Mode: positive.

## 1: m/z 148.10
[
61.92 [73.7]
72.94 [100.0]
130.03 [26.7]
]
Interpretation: Likely inorganic or metal-containing ion. A better scan would help confirm this. (p = 0.75). RT 7.5 min.

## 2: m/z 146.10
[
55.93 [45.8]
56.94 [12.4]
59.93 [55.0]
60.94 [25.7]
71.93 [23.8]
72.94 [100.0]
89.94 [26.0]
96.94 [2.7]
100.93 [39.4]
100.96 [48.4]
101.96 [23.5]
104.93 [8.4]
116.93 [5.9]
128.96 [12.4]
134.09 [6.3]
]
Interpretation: Likely inorganic or metal-containing ion. A better scan would help confirm this. (p = 0.78). RT 7.5 min.

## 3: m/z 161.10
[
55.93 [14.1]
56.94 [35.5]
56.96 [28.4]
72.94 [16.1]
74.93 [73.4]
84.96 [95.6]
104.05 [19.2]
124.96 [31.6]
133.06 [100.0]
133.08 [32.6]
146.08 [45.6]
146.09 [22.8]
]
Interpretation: Likely inorganic or metal-containing ion. A better scan would help confirm this. (p = 0.78). RT 7.5 min.

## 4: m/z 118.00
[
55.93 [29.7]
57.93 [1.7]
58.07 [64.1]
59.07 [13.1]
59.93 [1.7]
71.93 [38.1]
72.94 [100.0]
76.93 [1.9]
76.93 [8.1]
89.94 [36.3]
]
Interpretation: Likely inorganic or metal-containing ion. A better scan would help confirm this. (p = 0.78). RT 7.5 min.

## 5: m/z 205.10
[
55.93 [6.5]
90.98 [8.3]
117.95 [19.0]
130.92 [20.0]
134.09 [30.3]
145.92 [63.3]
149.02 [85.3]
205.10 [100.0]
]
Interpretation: Likely inorganic or metal-containing ion. A better scan would help confirm this. (p = 0.78). RT 7.5 min.

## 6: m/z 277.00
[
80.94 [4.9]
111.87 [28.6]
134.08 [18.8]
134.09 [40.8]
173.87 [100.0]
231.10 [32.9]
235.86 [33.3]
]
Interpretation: Likely inorganic or metal-containing ion. A better scan would help confirm this. (p = 0.78). RT 7.5 min.

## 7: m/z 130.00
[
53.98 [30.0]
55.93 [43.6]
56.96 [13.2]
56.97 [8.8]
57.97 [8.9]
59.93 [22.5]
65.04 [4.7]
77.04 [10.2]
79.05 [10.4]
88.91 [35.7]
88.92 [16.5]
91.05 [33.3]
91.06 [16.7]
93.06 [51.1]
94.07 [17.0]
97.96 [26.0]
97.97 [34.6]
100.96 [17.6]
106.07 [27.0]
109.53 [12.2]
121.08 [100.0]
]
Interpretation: Likely inorganic or metal-containing ion. A better scan would help confirm this. (p = 0.78). RT 7.5 min.

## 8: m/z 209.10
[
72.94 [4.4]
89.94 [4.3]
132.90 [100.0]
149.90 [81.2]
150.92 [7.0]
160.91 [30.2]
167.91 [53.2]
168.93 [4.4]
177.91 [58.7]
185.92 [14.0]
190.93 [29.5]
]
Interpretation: Likely inorganic or metal-containing ion. A better scan would help confirm this. (p = 0.78). RT 7.5 min.

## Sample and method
Instrument: ABI Sciex 5600 TripleTOF
This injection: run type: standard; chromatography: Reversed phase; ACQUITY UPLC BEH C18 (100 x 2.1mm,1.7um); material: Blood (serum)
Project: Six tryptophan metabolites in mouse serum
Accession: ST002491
